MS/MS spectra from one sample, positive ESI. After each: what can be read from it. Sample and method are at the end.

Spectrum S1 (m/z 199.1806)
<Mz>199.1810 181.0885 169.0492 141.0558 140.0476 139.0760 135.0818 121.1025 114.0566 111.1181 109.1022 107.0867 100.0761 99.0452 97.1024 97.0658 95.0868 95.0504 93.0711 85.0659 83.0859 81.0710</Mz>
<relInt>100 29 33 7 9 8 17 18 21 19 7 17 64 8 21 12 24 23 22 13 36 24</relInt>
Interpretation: Best ion formula, uncertain: C11H23N2O+. A better scan would help confirm this. It comes off at 0.4 min.

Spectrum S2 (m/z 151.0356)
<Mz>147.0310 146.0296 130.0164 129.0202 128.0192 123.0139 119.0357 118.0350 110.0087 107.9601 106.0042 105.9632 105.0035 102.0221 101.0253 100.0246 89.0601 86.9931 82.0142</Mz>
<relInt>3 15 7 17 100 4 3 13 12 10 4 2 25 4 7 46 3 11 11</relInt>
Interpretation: Reads as magnesium adduct ion (MgC5H7N2O2+). It comes off at 0.5 min.

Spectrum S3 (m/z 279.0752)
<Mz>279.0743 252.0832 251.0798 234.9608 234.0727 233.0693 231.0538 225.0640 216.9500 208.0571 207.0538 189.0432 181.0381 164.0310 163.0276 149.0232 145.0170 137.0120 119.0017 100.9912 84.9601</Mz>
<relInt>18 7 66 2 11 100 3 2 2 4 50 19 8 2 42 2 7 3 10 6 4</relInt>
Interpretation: Reads as metal adduct ion. It comes off at 0.5 min.

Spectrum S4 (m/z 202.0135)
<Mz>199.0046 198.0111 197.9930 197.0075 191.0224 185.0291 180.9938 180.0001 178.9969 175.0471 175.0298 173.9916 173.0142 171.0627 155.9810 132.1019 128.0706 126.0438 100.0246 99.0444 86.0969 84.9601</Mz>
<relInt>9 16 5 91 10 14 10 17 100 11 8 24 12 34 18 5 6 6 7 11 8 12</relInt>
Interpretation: Not annotated. It comes off at 0.6 min.

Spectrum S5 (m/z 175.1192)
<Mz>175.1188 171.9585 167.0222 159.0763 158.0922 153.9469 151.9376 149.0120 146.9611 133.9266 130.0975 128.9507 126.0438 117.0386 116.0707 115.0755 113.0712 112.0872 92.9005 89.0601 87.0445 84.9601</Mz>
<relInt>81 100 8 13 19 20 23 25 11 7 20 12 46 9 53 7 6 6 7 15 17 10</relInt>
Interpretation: Ion formula C6H15N4O2+; adduct and structure open. Some main peaks are unassigned, so the spectrum may be mixed. It comes off at 0.6 min.

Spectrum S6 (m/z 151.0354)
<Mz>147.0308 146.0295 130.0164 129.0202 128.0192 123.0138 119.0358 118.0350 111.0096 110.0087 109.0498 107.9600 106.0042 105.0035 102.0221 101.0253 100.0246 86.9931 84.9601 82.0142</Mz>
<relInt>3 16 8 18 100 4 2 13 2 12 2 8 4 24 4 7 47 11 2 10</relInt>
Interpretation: Reads as magnesium adduct ion (MgC5H7N2O2+). It comes off at 0.6 min.

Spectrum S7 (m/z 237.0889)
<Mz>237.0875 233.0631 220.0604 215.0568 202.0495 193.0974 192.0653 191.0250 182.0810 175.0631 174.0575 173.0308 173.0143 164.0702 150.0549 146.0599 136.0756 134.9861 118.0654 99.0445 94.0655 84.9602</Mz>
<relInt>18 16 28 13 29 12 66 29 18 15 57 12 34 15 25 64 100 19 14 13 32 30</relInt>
<annotation>"precursor" "" "C11H10NO4+ (loss of NH3)" "" "C11H8NO3+ (loss of H2O + NH3)" "C10H13N2O2+ (loss of CO2)" "C10H10NO3+ (loss of CH3NO)" "" "C9H12NO3+ (loss of C2HNO)" "" "" "" "" "C9H10NO2+ (loss of C2H3NO2)" "C8H8NO2+ (loss of C3H5NO2)" "C9H8NO+ (loss of C2H5NO3)" "C8H10NO+ (loss of C3H3NO3)" "" "C8H8N+ (loss of C3H5NO4)" "C5H7O2+ (loss of C6H6N2O2)" "C6H8N+ (loss of C5H5NO4)" ""</annotation>
Interpretation: [M+H]+ of C11H12N2O4; a weak lead is Formylkynurenine, NC(CC(=O)c1ccccc1NC=O)C(=O)O or something close to it. It comes off at 0.5 min.
Structure candidates for C11H12N2O4 [M+H]+, most likely first: 0.20 Formylkynurenine, NC(CC(=O)c1ccccc1NC=O)C(=O)O; 0.80 none of these

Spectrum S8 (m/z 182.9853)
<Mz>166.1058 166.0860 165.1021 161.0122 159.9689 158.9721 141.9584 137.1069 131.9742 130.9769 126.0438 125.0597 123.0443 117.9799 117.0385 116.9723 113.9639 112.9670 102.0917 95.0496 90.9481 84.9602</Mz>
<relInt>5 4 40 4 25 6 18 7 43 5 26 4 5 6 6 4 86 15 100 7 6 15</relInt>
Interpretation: Reads as iron adduct ion (FeC5H7N2O2+). It comes off at 0.7 min.

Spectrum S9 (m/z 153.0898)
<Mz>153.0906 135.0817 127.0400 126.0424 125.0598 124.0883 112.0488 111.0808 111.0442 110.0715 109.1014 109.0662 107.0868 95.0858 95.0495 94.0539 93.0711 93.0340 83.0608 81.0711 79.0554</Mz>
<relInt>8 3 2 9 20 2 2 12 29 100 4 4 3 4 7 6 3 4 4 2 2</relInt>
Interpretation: Likely formula C9H12O2 ([M+H]+, ion C9H13O2+). It comes off at 0.4 min.

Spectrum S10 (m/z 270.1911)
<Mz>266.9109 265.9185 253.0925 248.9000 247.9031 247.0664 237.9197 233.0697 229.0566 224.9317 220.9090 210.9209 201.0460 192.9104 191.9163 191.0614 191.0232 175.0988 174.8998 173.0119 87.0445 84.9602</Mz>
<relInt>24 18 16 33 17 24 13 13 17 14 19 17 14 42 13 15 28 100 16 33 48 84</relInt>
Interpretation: Best ion formula, uncertain: C11H28NO6+. A better scan would help confirm this. Some main peaks are unassigned, so the spectrum may be mixed. It comes off at 0.6 min.

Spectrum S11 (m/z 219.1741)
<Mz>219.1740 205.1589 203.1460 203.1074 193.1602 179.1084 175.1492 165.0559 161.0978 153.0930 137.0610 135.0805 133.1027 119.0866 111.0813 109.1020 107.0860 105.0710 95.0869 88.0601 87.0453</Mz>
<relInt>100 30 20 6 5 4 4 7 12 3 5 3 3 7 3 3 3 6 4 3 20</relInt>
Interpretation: Best ion formula, uncertain: C15H23O+. It comes off at 0.5 min.

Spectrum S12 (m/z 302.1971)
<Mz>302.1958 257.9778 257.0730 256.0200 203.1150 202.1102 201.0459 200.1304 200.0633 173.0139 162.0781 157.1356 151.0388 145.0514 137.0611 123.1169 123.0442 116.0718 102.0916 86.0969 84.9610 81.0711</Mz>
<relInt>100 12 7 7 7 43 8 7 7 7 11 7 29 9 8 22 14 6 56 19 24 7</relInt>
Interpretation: Best ion formula, uncertain: C15H28NO5+. A better scan would help confirm this. It comes off at 0.6 min.

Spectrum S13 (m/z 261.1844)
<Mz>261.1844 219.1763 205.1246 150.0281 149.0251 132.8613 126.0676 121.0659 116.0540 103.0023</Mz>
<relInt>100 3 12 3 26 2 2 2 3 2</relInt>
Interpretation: Best ion formula, uncertain: C17H25O2+. The call may need more than this one scan. It comes off at 0.5 min.

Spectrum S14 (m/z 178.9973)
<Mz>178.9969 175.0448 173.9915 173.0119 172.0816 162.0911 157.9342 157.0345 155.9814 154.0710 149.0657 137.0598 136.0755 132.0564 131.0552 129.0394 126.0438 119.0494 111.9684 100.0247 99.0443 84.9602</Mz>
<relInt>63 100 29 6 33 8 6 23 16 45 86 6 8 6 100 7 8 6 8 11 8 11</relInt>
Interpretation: Unknown. It comes off at 0.6 min.

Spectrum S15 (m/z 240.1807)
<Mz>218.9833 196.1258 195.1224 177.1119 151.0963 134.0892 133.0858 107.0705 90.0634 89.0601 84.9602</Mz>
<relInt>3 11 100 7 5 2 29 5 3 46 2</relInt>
<annotation>"" "" "C8H19O5+ (loss of C2H7N)" "C8H17O4+ (loss of C2H9NO)" "C6H15O4+ (loss of C4H11NO)" "" "" "C4H11O3+ (loss of C6H15NO2)" "" "C4H9O2+ (loss of C6H17NO3)" ""</annotation>
Interpretation: Likely 3,6,9,12-Tetraoxatetradecan-1-ol, CCOCCOCCOCCOCCO (C10H22O5, [M+NH4]+). Class: Organooxygen compounds. It comes off at 0.5 min.
Structure candidates for C10H22O5 [M+NH4]+, most likely first: 0.73 3,6,9,12-Tetraoxatetradecan-1-ol, CCOCCOCCOCCOCCO; 0.27 none of these

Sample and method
Source given for the study: environmental samples
MS platform: Q Exactive
Setting: roommates apartment
Material: surface swab
Extract: 50% ethanol swab
Study: MS Human Habitat Group 4
MassIVE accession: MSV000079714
